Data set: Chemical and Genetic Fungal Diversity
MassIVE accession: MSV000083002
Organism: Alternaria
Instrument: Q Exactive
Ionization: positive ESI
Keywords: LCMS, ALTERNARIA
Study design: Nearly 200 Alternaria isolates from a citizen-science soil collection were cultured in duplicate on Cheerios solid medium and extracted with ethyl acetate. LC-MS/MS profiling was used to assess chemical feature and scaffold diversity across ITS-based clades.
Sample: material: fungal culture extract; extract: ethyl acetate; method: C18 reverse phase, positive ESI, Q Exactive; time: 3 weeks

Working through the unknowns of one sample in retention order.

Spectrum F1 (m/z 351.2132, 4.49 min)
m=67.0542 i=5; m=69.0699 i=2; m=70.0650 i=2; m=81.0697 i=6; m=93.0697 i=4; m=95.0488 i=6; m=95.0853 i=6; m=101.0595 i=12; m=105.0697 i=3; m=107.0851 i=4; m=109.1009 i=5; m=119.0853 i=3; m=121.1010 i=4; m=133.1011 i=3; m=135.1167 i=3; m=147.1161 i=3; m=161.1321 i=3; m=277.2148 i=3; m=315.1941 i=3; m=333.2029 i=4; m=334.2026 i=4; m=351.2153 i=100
Precursor loses H2O to 333.2029. Low-mass fragments fit 161.1321 C12H17+, 147.1161 C11H15+, 135.1167 C10H15+, 133.1011 C10H13+, 119.0853 C9H11+, 109.1009 C8H13+, 107.0851 C8H11+, 105.0697 C8H9+, 101.0595 C5H9O2+, 95.0853 C7H11+, 95.0488 C6H7O+, 93.0697 C7H9+, 81.0697 C6H9+, 70.0650 C4H8N+, 69.0699 C5H9+, 67.0542 C5H7+.

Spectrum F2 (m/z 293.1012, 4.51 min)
m=67.0541 i=6 C5H7+; m=81.0696 i=8 C6H9+; m=93.0696 i=5 C7H9+; m=95.0852 i=9 C7H11+; m=107.0852 i=6 C8H11+; m=109.1009 i=7 C8H13+; m=133.1008 i=5 C10H13+; m=145.1008 i=6 C11H13+; m=201.0903 i=7 C13H13O2+; m=205.1006 i=9; m=213.0906 i=5 C14H13O2+; m=215.0851 i=9; m=229.0853 i=23 C14H13O3+; m=233.0959 i=11; m=239.0692 i=7 C15H11O3+; m=243.0811 i=11; m=245.1068 i=8; m=257.0800 i=100 C15H13O4+; m=258.0834 i=8; m=261.0902 i=46; m=275.0901 i=32 C15H15O5+; m=275.1995 i=20
[M+H]+ of C15H16O6; a weak lead is Altenuene, COc1cc(O)c2c(c1)C1=CC(O)C(O)CC1(C)OC2=O or something close to it. Estimated probability 0.68.
Possible structures for C15H16O6 [M+H]+ (probability): Altenuene, COc1cc(O)c2c(c1)C1=CC(O)C(O)CC1(C)OC2=O (0.47) | not listed (0.53)

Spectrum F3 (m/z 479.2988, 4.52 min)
m=67.0542 i=10 C5H7+; m=85.0645 i=30 C5H9O+; m=95.0488 i=10 C6H7O+; m=113.0593 i=23 C6H9O2+; m=133.1008 i=22 C10H13+; m=169.1007 i=9 C13H13+; m=191.1061 i=12 C12H15O2+; m=210.1395 i=29 C16H18+•; m=211.1469 i=15 C16H19+; m=223.1473 i=49 C17H19+; m=247.1483 i=11 C19H19+; m=265.1579 i=40; m=283.1683 i=100; m=284.1716 i=15; m=285.1840 i=9 C19H25O2+; m=301.1788 i=38 C19H25O3+; m=319.1891 i=69 C19H27O4+; m=403.2465 i=12 C24H35O5+; m=425.2664 i=10 C27H37O4+; m=443.2769 i=11 C27H39O5+; m=461.2881 i=40 C27H41O6+; m=479.2994 i=28 precursor
Likely formula C27H42O7 ([M+H]+, ion C27H43O7+). Estimated probability 0.99.

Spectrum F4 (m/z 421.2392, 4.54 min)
m=177.0878 i=100 C7H9N6+; m=178.0918 i=4; m=207.0983 i=82 C8H11N6O+; m=208.1018 i=4; m=253.1400 i=6; m=283.1504 i=35; m=284.1537 i=3; m=301.1606 i=3; m=329.1919 i=5 C13H25N6O4+
Likely COCOCN(COC)c1nc(N(COC)COC)nc(N(COC)COC)n1 (C16H32N6O7, [M+H]+). Estimated probability 0.76.
Possible structures for C16H32N6O7 [M+H]+ (probability): COCOCN(COC)c1nc(N(COC)COC)nc(N(COC)COC)n1 (0.76) | not listed (0.24)

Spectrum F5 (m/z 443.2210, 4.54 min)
m=81.0696 i=1 C6H9+; m=83.0488 i=1 C5H7O+; m=85.0645 i=3 C5H9O+; m=113.0593 i=2 C6H9O2+; m=137.0593 i=2 C8H9O2+; m=143.0851 i=2 C11H11+; m=171.1164 i=1; m=177.0878 i=10; m=179.1060 i=3 C11H15O2+; m=207.0982 i=7; m=223.1479 i=2; m=265.1580 i=2; m=283.1703 i=6; m=285.1843 i=4; m=351.1754 i=3; m=381.1842 i=17 C14H26N6NaO5+; m=382.1875 i=2; m=383.2001 i=6 C14H28N6NaO5+; m=407.2555 i=4; m=413.2106 i=11 C15H30N6NaO6+; m=425.2659 i=5; m=443.2213 i=100 precursor
[M+Na]+ of C16H32N6O7; a weak lead is COCOCN(COC)c1nc(N(COC)COC)nc(N(COC)COC)n1 or something close to it. Estimated probability 0.51.
Possible structures for C16H32N6O7 [M+Na]+ (probability): COCOCN(COC)c1nc(N(COC)COC)nc(N(COC)COC)n1 (0.19) | COCN(COC)c1nc(N(COC)COC)nc(N(COC)COCCO)n1 (in silico) (0.04) | not listed (0.77)

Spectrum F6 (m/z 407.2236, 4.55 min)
m=81.0697 i=4; m=85.0646 i=3; m=93.0695 i=2; m=95.0489 i=2; m=95.0853 i=5 C7H11+; m=105.0698 i=2; m=107.0853 i=2; m=109.1009 i=3; m=163.0721 i=34 C6H7N6+; m=177.0878 i=99 C7H9N6+; m=178.0920 i=4; m=207.0983 i=100 C8H11N6O+; m=208.1017 i=6; m=239.1242 i=13; m=253.1398 i=14; m=269.1348 i=16; m=283.1502 i=30 C10H23N2O7+; m=284.1532 i=3; m=287.1457 i=2; m=301.1609 i=8 C11H21N6O4+; m=315.1765 i=3; m=367.1404 i=3
Likely formula C15H30N6O7 ([M+H]+, ion C15H31N6O7+). Estimated probability 0.75.
Possible structures for C15H30N6O7 [M+H]+ (probability): COCOCN(COC)c1nc(N(CO)COC)nc(N(COC)COC)n1 (0.49) | not listed (0.51)

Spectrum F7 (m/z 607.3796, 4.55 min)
m=86.0961 i=82 C5H12N+; m=153.1380 i=16 C9H17N2+; m=157.1329 i=14 C8H17N2O+; m=181.1329 i=70 C10H17N2O+; m=185.1279 i=13 C9H17N2O2+; m=197.0915 i=12 C9H13N2O3+; m=209.1277 i=100 C11H17N2O2+; m=209.1636 i=10 C12H21N2O+; m=215.1382 i=10 C10H19N2O3+; m=225.1953 i=9 C13H25N2O+; m=237.1588 i=8 C13H21N2O2+; m=264.1697 i=15 C14H22N3O2+; m=265.1532 i=19 C14H21N2O3+; m=282.1802 i=17 C14H24N3O3+; m=292.1645 i=39 C15H22N3O3+; m=310.1750 i=23 C15H24N3O4+; m=322.2112 i=37 C17H28N3O3+; m=378.2369 i=16 C20H32N3O4+; m=393.2481 i=17 C20H33N4O4+; m=405.2479 i=10 C21H33N4O4+; m=476.2848 i=27 C24H38N5O5+; m=589.3685 i=26 C30H49N6O6+
Likely formula C30H50N6O7 ([M+H]+, ion C30H51N6O7+). Estimated probability 0.87.
Possible structures for C30H50N6O7 [M+H]+ (probability): fusahexin, CC(C)CC1NC(=O)C(C)NC(=O)C(CC(C)C)NC(=O)C(CC(C)C)NC(=O)C2CCC3OC(C)C(NC1=O)C(=O)N32 (0.16) | not listed (0.84)

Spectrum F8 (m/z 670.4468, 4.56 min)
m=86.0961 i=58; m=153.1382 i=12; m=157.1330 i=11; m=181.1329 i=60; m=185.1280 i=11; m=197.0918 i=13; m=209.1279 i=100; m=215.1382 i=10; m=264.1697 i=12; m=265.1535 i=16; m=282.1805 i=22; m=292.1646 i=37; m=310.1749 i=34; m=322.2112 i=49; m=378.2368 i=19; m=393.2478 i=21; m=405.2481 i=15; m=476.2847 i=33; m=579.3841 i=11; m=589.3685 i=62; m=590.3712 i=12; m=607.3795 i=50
Precursor loses C3H9NO2 to 579.3841. Low-mass fragments fit 157.1330 C8H17N2O+, 153.1382 C9H17N2+, 86.0961 C5H12N+.

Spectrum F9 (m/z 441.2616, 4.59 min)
m=81.0696 i=14 C6H9+; m=83.0489 i=13 C5H7O+; m=85.0645 i=36 C5H9O+; m=95.0852 i=18 C7H11+; m=105.0332 i=23 C7H5O+; m=113.0593 i=19 C6H9O2+; m=123.0800 i=13 C8H11O+; m=173.0956 i=12 C12H13O+; m=209.1317 i=13 C16H17+; m=221.1318 i=37 C17H17+; m=223.1477 i=12 C17H19+; m=237.1628 i=14 C18H21+; m=263.1422 i=22 C19H19O+; m=265.1582 i=13 C19H21O+; m=281.1528 i=22 C19H21O2+; m=283.1682 i=30 C19H23O2+; m=299.1625 i=20 C19H23O3+; m=309.1836 i=30 C21H25O2+; m=405.2400 i=40 C27H33O3+; m=423.2502 i=66; m=424.2542 i=12; m=441.2609 i=100 precursor
Ion formula C27H37O5+; adduct and structure open. A better scan would help confirm this. Estimated probability 0.92.

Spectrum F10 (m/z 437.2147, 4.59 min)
m=81.0697 i=1 C6H9+; m=86.0962 i=1 C5H12N+; m=109.1007 i=1 C8H13+; m=124.0390 i=2 C6H6NO2+; m=165.0152 i=1 C6H6NaO4+; m=211.0836 i=3 C11H12N2NaO+; m=212.1285 i=1 C11H18NO3+; m=239.1629 i=1 C14H23O3+; m=248.1063 i=1 C17H14NO+; m=257.1068 i=1; m=277.0939 i=1 C15H14N2NaO2+; m=295.1041 i=11 C15H16N2NaO3+; m=296.1074 i=1; m=378.2604 i=3; m=379.2104 i=1 C20H28N4NaO2+; m=380.1571 i=1 C19H23N3NaO4+; m=401.1929 i=8; m=402.1956 i=1; m=405.1039 i=5; m=409.2199 i=1 C21H30N4NaO3+; m=419.2022 i=2; m=437.2137 i=100 precursor
Likely Tentoxin, CC(C)CC1NC(=O)C(C)N(C)C(=O)CNC(=O)C(=Cc2ccccc2)N(C)C1=O or a close isomer (C22H30N4O4, [M+Na]+). A better scan would help confirm this. Estimated probability 0.75.
Possible structures for C22H30N4O4 [M+Na]+ (probability): Tentoxin, CC(C)CC1NC(=O)C(C)N(C)C(=O)CNC(=O)C(=Cc2ccccc2)N(C)C1=O (0.75) | not listed (0.25)

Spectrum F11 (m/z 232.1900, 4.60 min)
m=55.0544 i=36 C4H7+; m=57.0700 i=30 C4H9+; m=67.0541 i=30 C5H7+; m=69.0698 i=100 C5H9+; m=72.0442 i=42 C3H6NO+; m=81.0697 i=39 C6H9+; m=83.0853 i=95 C6H11+; m=86.0598 i=22 C4H8NO+; m=93.0697 i=29 C7H9+; m=95.0853 i=44 C7H11+; m=97.0646 i=27 C6H9O+; m=97.1009 i=17 C7H13+; m=100.0754 i=26 C5H10NO+; m=107.0853 i=34 C8H11+; m=109.1009 i=20 C8H13+; m=111.0801 i=20 C7H11O+; m=114.0910 i=21 C6H12NO+; m=121.1007 i=20; m=149.1321 i=26 C11H17+; m=191.0694 i=26; m=205.0851 i=31; m=213.1630 i=18
Likely formula C12H25NO3 ([M+H]+, ion C12H26NO3+). Estimated probability 0.79.

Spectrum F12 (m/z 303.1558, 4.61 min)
m=55.0543 i=2 C4H7+; m=57.0700 i=4 C4H9+; m=69.0698 i=3 C5H9+; m=76.0391 i=2; m=81.0696 i=3 C6H9+; m=83.0853 i=18 C6H11+; m=84.0886 i=1; m=95.0853 i=2 C7H11+; m=97.1009 i=3 C7H13+; m=107.0852 i=1 C8H11+; m=109.1008 i=1 C8H13+; m=111.0801 i=1 C7H11O+; m=113.0593 i=12 C6H9O2+; m=139.1478 i=2 C10H19+; m=147.1164 i=1 C11H15+; m=149.1320 i=1 C11H17+; m=167.1425 i=3 C11H19O+; m=185.1531 i=3 C11H21O2+; m=242.1744 i=1; m=245.1739 i=1; m=285.0749 i=3; m=303.1556 i=100 precursor
Likely formula C16H24O4 ([M+Na]+, ion C16H24NaO4+). This ion alone may not settle the call. Estimated probability 0.70.

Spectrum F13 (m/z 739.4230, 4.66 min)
m=57.0336 i=7 C3H5O+; m=71.0490 i=46 C4H7O+; m=75.0439 i=6 C3H7O2+; m=83.0489 i=6 C5H7O+; m=85.0281 i=100 C4H5O2+; m=85.0645 i=9 C5H9O+; m=109.1009 i=9 C8H13+; m=111.0437 i=7 C6H7O2+; m=113.0593 i=8 C6H9O2+; m=121.1008 i=8; m=127.0385 i=7 C6H7O3+; m=129.0542 i=44 C6H9O3+; m=145.0491 i=6 C6H9O4+; m=147.0647 i=14 C6H11O4+; m=147.1163 i=10 C11H15+; m=157.1007 i=19 C12H13+; m=159.1163 i=7 C12H15+; m=253.1943 i=65 C19H25+; m=254.1979 i=8; m=271.2048 i=21 C19H27O+; m=579.3140 i=7 C31H47O10+; m=721.4124 i=13 C39H61O12+
[M+H]+ of C39H62O13; a weak lead is CC1OC(OC2C(OC3CCC4(C)C(=CCC5C4CCC4(C)C5CC5OC6(CCC(CO)CO6)C(C)C54)C3)OC(CO)C(O)C2O)C(O)C(O)C1O or something close to it. Estimated probability 0.52.

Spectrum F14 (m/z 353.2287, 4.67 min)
m=69.0697 i=1 C5H9+; m=74.0962 i=1; m=81.0697 i=1 C6H9+; m=93.0696 i=1 C7H9+; m=95.0853 i=1 C7H11+; m=97.1009 i=1 C7H13+; m=105.0696 i=1 C8H9+; m=107.0855 i=1 C8H11+; m=109.1007 i=1 C8H13+; m=121.1010 i=1; m=123.0799 i=1 C8H11O+; m=158.0243 i=1; m=170.1531 i=1; m=195.0993 i=1 C9H16NaO3+; m=199.0950 i=1; m=200.1018 i=1; m=253.0963 i=2; m=279.1194 i=1; m=292.1875 i=2; m=293.1912 i=1; m=335.2183 i=1 C18H32NaO4+; m=353.2292 i=100 precursor
Tentative composition C18H34NaO5+. A better scan would help confirm this. Estimated probability 0.77.

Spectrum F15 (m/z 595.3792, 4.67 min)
m=86.0961 i=69 C5H12N+; m=157.1331 i=16 C8H17N2O+; m=181.1330 i=58 C10H17N2O+; m=185.1279 i=32 C9H17N2O2+; m=209.1278 i=97 C11H17N2O2+; m=235.1434 i=21 C13H19N2O2+; m=252.1700 i=23 C13H22N3O2+; m=253.1926 i=23; m=271.2048 i=33 C19H27O+; m=280.1647 i=53 C14H22N3O3+; m=306.1799 i=17 C16H24N3O3+; m=322.2111 i=64 C17H28N3O3+; m=348.2266 i=35 C19H30N3O3+; m=393.2482 i=69 C20H33N4O4+; m=399.2875 i=18; m=419.2637 i=13 C22H35N4O4+; m=464.2845 i=36 C23H38N5O5+; m=506.3319 i=36 C26H44N5O5+; m=532.3478 i=12 C28H46N5O5+; m=549.3746 i=30 C28H49N6O5+; m=577.3682 i=100 C29H49N6O6+; m=578.3723 i=19
Likely formula C29H50N6O7 ([M+H]+, ion C29H51N6O7+). Estimated probability 0.76.

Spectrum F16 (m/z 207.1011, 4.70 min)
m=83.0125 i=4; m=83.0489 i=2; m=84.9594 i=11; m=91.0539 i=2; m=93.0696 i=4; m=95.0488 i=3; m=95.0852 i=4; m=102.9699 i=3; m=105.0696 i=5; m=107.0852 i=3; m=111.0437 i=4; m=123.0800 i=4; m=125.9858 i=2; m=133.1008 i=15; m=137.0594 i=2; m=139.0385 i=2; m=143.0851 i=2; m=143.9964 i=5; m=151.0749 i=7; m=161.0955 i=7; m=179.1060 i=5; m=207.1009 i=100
Precursor loses CO to 179.1060, CH2O2 to 161.0955, C5H8 to 139.0385, C2H2O3 to 133.1008. Low-mass fragments fit 143.0851 C11H11+, 139.0385 C7H7O3+, 133.1008 C10H13+, 123.0800 C8H11O+, 111.0437 C6H7O2+, 107.0852 C8H11+, 105.0696 C8H9+, 95.0852 C7H11+, 95.0488 C6H7O+, 93.0696 C7H9+, 91.0539 C7H7+, 83.0489 C5H7O+, 83.0125 C4H3O2+.

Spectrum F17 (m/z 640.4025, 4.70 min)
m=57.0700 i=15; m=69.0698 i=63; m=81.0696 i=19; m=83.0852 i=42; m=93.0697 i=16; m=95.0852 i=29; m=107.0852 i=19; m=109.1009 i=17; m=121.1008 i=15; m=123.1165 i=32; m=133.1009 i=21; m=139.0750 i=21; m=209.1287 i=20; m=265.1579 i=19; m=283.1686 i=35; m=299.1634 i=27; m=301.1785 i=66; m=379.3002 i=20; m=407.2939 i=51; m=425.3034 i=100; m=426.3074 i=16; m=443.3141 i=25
Low-mass fragments fit 133.1009 C10H13+, 123.1165 C9H15+, 109.1009 C8H13+, 107.0852 C8H11+, 95.0852 C7H11+, 93.0697 C7H9+, 83.0852 C6H11+, 81.0696 C6H9+, 69.0698 C5H9+, 57.0700 C4H9+.

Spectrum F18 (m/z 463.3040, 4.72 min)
m=67.0542 i=20 C5H7+; m=85.0645 i=84 C5H9O+; m=95.0489 i=14 C6H7O+; m=107.0852 i=14 C8H11+; m=109.0645 i=17 C7H9O+; m=113.0594 i=66 C6H9O2+; m=123.0801 i=19 C8H11O+; m=133.1008 i=27 C10H13+; m=143.1062 i=19 C8H15O2+; m=157.1007 i=23 C12H13+; m=159.1163 i=16 C12H15+; m=249.1630 i=53 C19H21+; m=267.1736 i=100; m=269.1893 i=19 C19H25O+; m=279.2098 i=44; m=285.1840 i=44 C19H25O2+; m=297.2200 i=23 C21H29O+; m=391.2618 i=24 C27H35O2+; m=409.2722 i=50 C27H37O3+; m=427.2821 i=27 C27H39O4+; m=445.2934 i=62 C27H41O5+; m=463.3043 i=72 precursor
Likely formula C27H42O6 ([M+H]+, ion C27H43O6+). Estimated probability 0.80.

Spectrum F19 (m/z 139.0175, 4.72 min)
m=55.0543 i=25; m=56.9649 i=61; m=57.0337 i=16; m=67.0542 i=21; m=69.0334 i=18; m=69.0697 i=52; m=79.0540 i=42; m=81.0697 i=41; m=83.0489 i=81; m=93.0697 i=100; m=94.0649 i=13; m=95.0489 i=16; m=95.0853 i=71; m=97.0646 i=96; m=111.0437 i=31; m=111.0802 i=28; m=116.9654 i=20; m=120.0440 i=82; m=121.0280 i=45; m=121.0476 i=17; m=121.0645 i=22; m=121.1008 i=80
Likely calcium adduct ion: CaC4H7N2O+. A better scan would help confirm this. Estimated probability 0.77.

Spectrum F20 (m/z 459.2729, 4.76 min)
m=81.0696 i=13 C6H9+; m=83.0489 i=33 C5H7O+; m=95.0852 i=16 C7H11+; m=97.0646 i=40 C6H9O+; m=99.0438 i=87 C5H7O2+; m=109.0645 i=26 C7H9O+; m=111.0438 i=24 C6H7O2+; m=123.0801 i=15 C8H11O+; m=127.0387 i=30 C6H7O3+; m=133.1008 i=23 C10H13+; m=209.1320 i=15 C16H17+; m=223.1474 i=16 C17H19+; m=265.1582 i=13 C19H21O+; m=267.1736 i=25 C19H23O+; m=283.1683 i=47 C19H23O2+; m=285.1843 i=30 C19H25O2+; m=297.2200 i=38 C21H29O+; m=317.1734 i=19 C19H25O4+; m=413.2663 i=18 C26H37O4+; m=423.2494 i=52; m=441.2575 i=35; m=459.2718 i=100 precursor
Likely formula C27H38O6 ([M+H]+, ion C27H39O6+). Estimated probability 0.84.
Possible structures for C27H38O6 [M+H]+ (probability): CC1COC2(OC3CC4C5CC(=O)C6(O)CC(=O)CCC6(C)C5CCC4(C)C3C2C)C(=O)C1 (0.07) | CC1CC(O)C2(OC1=O)OC1C(O)C3C4CCC5CC(=O)C=CC5(C)C4CCC3(C)C1C2C (0.06) | not listed (0.87)

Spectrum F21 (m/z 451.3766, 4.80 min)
m=81.0697 i=59 C6H9+; m=93.0697 i=39 C7H9+; m=95.0853 i=76 C7H11+; m=100.1118 i=27; m=107.0852 i=44 C8H11+; m=109.1009 i=83 C8H13+; m=119.0852 i=32 C9H11+; m=121.1008 i=100; m=123.1165 i=36 C9H15+; m=127.1114 i=38 C8H15O+; m=133.1008 i=46 C10H13+; m=135.1165 i=66 C10H15+; m=147.1164 i=37 C11H15+; m=149.1320 i=55 C11H17+; m=153.1270 i=41 C10H17O+; m=161.1320 i=42 C12H17+; m=163.1476 i=37 C12H19+; m=175.1477 i=32 C13H19+; m=189.1634 i=34 C14H21+; m=203.1789 i=31 C15H23+; m=331.1294 i=30; m=397.3450 i=31 C28H45O+
Likely formula C28H50O4 ([M+H]+, ion C28H51O4+). Estimated probability 0.74.

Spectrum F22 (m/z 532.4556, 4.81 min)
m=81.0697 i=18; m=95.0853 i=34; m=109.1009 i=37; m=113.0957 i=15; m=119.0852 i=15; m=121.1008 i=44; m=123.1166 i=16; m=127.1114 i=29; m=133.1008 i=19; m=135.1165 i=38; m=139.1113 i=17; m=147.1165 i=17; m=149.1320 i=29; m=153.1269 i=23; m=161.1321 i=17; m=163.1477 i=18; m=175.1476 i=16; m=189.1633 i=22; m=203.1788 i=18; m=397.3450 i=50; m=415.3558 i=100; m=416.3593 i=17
Tentative formulas, best first: C30H62NO6+ 0.79. The first would be C30H58O6 as [M+NH4]+. If C30H62NO6+: fragment formulas: 415.3558 C28H47O2+, 203.1788 C15H23+, 189.1633 C14H21+, 175.1476 C13H19+, 163.1477 C12H19+, 161.1321 C12H17+, 153.1269 C10H17O+, 149.1320 C11H17+, 147.1165 C11H15+, 139.1113 C9H15O+, 135.1165 C10H15+, 133.1008 C10H13+, 127.1114 C8H15O+, 123.1166 C9H15+, 119.0852 C9H11+, 113.0957 C7H13O+, 109.1009 C8H13+, 95.0853 C7H11+, 81.0697 C6H9+.
